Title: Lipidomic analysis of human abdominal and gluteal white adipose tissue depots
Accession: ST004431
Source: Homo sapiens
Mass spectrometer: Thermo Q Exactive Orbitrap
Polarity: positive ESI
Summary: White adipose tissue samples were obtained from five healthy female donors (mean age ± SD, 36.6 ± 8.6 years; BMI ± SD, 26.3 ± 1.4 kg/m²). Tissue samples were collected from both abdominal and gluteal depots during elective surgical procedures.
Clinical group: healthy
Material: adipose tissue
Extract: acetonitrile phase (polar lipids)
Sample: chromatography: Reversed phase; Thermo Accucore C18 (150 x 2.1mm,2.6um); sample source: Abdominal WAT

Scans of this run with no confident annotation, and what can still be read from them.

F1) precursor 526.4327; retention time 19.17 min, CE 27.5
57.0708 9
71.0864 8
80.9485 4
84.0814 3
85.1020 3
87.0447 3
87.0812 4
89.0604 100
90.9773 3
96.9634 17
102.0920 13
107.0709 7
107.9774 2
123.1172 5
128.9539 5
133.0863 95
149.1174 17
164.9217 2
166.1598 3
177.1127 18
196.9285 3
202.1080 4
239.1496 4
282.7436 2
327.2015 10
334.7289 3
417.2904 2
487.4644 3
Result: Likely formula C27H56O8 ([M+NH4]+, ion C27H60NO8+). Likely class: Organooxygen compounds.
Chance of each structure for C27H56O8 [M+NH4]+: CCCCCCCCCCCCCOCCOCCOCCOCCOCCOCCOCCO 23%; CC(C)CCCCCCCCCCOCCOCCOCCOCCOCCOCCOCCO 7%; CCCCCCCCCCCC(C)OCCOCCOCCOCCOCCOCCOCCO (in silico) 4%; something else 66%
Peak formulas, by exact mass: m/z 239.1496 C10H23O6+; m/z 202.1080 C9H16NO4+; m/z 149.1174 C7H17O3+; m/z 123.1172 C9H15+; m/z 107.0709 C4H11O3+; m/z 87.0812 C5H11O+; m/z 71.0864 C5H11+; m/z 57.0708 C4H9+

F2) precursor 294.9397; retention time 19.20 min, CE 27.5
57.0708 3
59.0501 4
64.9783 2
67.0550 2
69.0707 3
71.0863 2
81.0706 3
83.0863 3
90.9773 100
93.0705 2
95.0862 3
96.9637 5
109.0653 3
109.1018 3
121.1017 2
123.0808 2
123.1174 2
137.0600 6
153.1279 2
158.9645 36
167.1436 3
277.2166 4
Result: Reads as inorganic or metal-containing ion. The spectrum may be mixed.

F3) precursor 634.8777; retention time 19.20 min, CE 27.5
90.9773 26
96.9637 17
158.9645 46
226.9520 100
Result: Reads as inorganic or metal-containing ion.

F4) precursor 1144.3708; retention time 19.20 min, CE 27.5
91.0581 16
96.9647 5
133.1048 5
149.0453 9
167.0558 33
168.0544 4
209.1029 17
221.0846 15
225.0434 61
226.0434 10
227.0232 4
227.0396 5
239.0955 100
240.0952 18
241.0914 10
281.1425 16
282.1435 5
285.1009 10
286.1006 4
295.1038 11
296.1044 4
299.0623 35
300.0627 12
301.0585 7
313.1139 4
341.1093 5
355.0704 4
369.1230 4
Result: Reads as siloxane background ion.

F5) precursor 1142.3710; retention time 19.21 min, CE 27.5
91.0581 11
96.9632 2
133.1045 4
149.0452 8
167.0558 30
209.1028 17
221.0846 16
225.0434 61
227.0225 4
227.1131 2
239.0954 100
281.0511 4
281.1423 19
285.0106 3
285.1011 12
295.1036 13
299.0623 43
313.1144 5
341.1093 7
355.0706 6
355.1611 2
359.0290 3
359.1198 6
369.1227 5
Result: Reads as siloxane background ion.

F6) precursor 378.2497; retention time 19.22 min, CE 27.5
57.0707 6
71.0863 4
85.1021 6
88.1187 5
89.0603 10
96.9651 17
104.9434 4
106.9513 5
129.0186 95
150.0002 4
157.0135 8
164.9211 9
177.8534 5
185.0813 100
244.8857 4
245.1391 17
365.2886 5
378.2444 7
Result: Likely Tributyl citrate, CCCCOC(=O)CC(O)(CC(=O)OCCCC)C(=O)OCCCC (C18H32O7, [M+NH4]+). Likely class: Carboxylic acids and derivatives.
Chance of each structure for C18H32O7 [M+NH4]+: Tributyl citrate, CCCCOC(=O)CC(O)(CC(=O)OCCCC)C(=O)OCCCC 72%; tris(2-methylpropyl) 2-hydroxypropane-1,2,3-tricarboxylate, CC(C)COC(=O)CC(O)(CC(=O)OCC(C)C)C(=O)OCC(C)C 5%; dibutyl 2-(1-butylperoxyethenyl)-2-hydroxybutanedioate, C=C(OOCCCC)C(O)(CC(=O)OCCCC)C(=O)OCCCC 3%; something else 20%
Peak formulas, by exact mass: m/z 245.1391 C12H21O5+ (piece *C(O)(CC(=O)OCCCC)C(=O)OCCCC); m/z 185.0813 C9H13O4+; m/z 157.0135 C6H5O5+; m/z 129.0186 C5H5O4+; m/z 89.0603 C4H9O2+; m/z 85.1021 C6H13+; m/z 71.0863 C5H11+; m/z 57.0707 C4H9+ (piece *CCCC)

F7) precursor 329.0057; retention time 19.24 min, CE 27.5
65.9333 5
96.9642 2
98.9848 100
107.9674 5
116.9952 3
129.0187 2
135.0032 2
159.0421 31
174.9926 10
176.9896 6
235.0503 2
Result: Best ion formula, uncertain: C9H19Cl3O4P+. What was isolated is the M+2 isotope of that ion.

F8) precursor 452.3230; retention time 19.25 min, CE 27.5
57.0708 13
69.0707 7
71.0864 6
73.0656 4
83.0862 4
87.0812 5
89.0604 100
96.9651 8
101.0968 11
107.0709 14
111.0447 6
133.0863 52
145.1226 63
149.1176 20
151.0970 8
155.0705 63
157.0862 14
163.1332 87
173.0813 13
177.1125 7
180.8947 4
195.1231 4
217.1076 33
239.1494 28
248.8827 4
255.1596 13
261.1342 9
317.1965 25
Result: Likely Bis[2-(2-butoxyethoxy)ethyl] hexandioate, CCCCOCCOCCOC(=O)CCCCC(=O)OCCOCCOCCCC (C22H42O8, [M+NH4]+).
Chance of each structure for C22H42O8 [M+NH4]+: Bis[2-(2-butoxyethoxy)ethyl] hexandioate, CCCCOCCOCCOC(=O)CCCCC(=O)OCCOCCOCCCC 72%; something else 28%
Peak formulas, by exact mass: m/z 239.1494 C10H23O6+; m/z 217.1076 C10H17O5+; m/z 177.1125 C8H17O4+; m/z 173.0813 C8H13O4+; m/z 163.1332 C8H19O3+ (piece *OCCOCCOCCCC); m/z 157.0862 C8H13O3+; m/z 155.0705 C8H11O3+; m/z 151.0970 C6H15O4+; m/z 149.1176 C7H17O3+; m/z 145.1226 C8H17O2+ (piece *CCOCCOCCCC); m/z 133.0863 C6H13O3+; m/z 111.0447 C6H7O2+; m/z 107.0709 C4H11O3+; m/z 101.0968 C6H13O+ (piece *CCOCCCC); m/z 89.0604 C4H9O2+; m/z 87.0812 C5H11O+ (piece *COCCCC); m/z 83.0862 C6H11+; m/z 71.0864 C5H11+; m/z 69.0707 C5H9+; m/z 57.0708 C4H9+ (piece *CCCC)

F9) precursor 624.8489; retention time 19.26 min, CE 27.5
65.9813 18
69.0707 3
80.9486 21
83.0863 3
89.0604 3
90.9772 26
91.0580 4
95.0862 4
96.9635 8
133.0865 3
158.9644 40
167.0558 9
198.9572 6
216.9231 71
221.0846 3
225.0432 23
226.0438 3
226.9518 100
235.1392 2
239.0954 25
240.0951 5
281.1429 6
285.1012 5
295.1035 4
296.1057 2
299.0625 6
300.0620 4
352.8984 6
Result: Reads as inorganic or metal-containing ion.

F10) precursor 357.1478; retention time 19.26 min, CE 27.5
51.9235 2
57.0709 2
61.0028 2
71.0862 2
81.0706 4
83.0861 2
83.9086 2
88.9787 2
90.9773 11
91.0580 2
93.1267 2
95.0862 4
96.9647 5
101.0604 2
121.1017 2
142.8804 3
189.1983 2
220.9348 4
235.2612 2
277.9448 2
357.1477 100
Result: Small ions: 121.1017 C9H13+, 101.0604 C5H9O2+, 95.0862 C7H11+, 83.0861 C6H11+, 81.0706 C6H9+, 71.0862 C5H11+.

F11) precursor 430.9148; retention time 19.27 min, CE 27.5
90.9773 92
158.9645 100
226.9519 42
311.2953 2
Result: Likely salt cluster ion: C6H6O12Na7+.

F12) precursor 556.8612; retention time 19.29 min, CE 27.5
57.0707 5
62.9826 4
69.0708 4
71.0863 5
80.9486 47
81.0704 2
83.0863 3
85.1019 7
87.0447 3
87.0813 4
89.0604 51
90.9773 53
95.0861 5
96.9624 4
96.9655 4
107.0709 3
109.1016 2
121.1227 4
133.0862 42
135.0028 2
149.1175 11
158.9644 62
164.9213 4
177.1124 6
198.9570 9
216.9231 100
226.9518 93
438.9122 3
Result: Reads as inorganic or metal-containing ion.

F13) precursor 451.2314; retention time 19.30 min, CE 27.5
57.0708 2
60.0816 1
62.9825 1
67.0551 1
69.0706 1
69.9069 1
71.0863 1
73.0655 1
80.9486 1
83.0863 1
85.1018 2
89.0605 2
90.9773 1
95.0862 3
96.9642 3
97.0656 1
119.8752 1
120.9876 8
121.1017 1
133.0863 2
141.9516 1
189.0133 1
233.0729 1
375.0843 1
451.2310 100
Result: Likely formula C22H36O8 ([M+Na]+, ion C22H36NaO8+). Another ion of the same compound would help confirm this.
Peak formulas, by exact mass: m/z 451.2310 precursor; m/z 133.0863 C6H13O3+; m/z 121.1017 C9H13+; m/z 97.0656 C6H9O+; m/z 95.0862 C7H11+; m/z 89.0605 C4H9O2+; m/z 85.1018 C6H13+; m/z 83.0863 C6H11+; m/z 73.0655 C4H9O+; m/z 71.0863 C5H11+; m/z 69.0706 C5H9+; m/z 67.0551 C5H7+; m/z 57.0708 C4H9+

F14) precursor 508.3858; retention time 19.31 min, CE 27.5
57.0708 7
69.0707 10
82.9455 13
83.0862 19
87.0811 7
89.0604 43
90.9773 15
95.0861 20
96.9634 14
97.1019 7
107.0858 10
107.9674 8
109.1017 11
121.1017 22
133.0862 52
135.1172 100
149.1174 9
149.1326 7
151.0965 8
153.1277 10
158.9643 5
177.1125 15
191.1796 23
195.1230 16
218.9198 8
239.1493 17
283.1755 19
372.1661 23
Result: Likely formula C26H50O8 ([M+NH4]+, ion C26H54NO8+).
Peak formulas, by exact mass: m/z 283.1755 C12H27O7+; m/z 239.1493 C10H23O6+; m/z 195.1230 C8H19O5+; m/z 191.1796 C14H23+; m/z 177.1125 C8H17O4+; m/z 153.1277 C10H17O+; m/z 151.0965 C6H15O4+; m/z 149.1326 C11H17+; m/z 149.1174 C7H17O3+; m/z 135.1172 C10H15+; m/z 133.0862 C6H13O3+; m/z 121.1017 C9H13+; m/z 109.1017 C8H13+; m/z 107.0858 C8H11+; m/z 97.1019 C7H13+; m/z 95.0861 C7H11+; m/z 89.0604 C4H9O2+; m/z 87.0811 C5H11O+; m/z 83.0862 C6H11+; m/z 69.0707 C5H9+; m/z 57.0708 C4H9+

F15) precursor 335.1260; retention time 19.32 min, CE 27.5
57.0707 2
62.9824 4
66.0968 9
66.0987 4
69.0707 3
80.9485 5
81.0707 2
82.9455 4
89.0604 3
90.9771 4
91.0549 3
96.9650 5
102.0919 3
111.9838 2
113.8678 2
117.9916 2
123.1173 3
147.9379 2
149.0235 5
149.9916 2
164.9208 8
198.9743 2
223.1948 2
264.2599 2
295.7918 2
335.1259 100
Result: Composition C19H20NaO4+; not identified further. Another ion of the same compound would help confirm this.

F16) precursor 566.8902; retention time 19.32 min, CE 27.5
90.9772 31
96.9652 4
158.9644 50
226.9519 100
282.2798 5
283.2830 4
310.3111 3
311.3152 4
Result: Likely salt cluster ion: C8O8F12Na5+.

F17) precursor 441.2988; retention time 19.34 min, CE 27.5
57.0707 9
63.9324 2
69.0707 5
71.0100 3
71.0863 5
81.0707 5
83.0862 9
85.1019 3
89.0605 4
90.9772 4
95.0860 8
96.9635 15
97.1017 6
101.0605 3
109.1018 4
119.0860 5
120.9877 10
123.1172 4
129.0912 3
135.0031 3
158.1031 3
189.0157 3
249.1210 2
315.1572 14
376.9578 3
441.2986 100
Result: Best ion formula, uncertain: C26H42NaO4+.
Peak formulas, by exact mass: m/z 441.2986 precursor; m/z 315.1572 C17H24NaO4+; m/z 189.0157 C8H6NaO4+; m/z 129.0912 C7H13O2+; m/z 123.1172 C9H15+; m/z 119.0860 C9H11+; m/z 109.1018 C8H13+; m/z 101.0605 C5H9O2+; m/z 97.1017 C7H13+; m/z 95.0860 C7H11+; m/z 85.1019 C6H13+; m/z 83.0862 C6H11+; m/z 81.0707 C6H9+; m/z 71.0863 C5H11+; m/z 71.0100 CH4NaO2+; m/z 69.0707 C5H9+; m/z 57.0707 C4H9+

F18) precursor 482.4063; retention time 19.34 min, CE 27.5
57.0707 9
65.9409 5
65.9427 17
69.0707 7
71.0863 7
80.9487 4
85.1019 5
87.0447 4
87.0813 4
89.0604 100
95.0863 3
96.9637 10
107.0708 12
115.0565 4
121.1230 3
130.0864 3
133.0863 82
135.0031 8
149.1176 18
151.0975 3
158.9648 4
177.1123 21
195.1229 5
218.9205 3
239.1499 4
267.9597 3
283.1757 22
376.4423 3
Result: Likely formula C25H52O7 ([M+NH4]+, ion C25H56NO7+). Likely class: Organooxygen compounds.
Chance of each structure for C25H52O7 [M+NH4]+: CCCCCCCCCCCCCOCCOCCOCCOCCOCCOCCO 24%; CCCCCCCCCCCC(C)OCCOCCOCCOCCOCCOCCO (in silico) 8%; something else 68%
Peak formulas, by exact mass: m/z 283.1757 C12H27O7+; m/z 239.1499 C10H23O6+; m/z 195.1229 C8H19O5+; m/z 149.1176 C7H17O3+; m/z 107.0708 C4H11O3+; m/z 87.0447 C4H7O2+; m/z 85.1019 C6H13+; m/z 71.0863 C5H11+; m/z 69.0707 C5H9+; m/z 57.0707 C4H9+

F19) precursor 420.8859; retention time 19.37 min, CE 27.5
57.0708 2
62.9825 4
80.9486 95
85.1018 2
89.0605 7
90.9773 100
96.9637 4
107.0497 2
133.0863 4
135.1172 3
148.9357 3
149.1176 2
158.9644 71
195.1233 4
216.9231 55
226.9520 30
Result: Reads as inorganic or metal-containing ion.
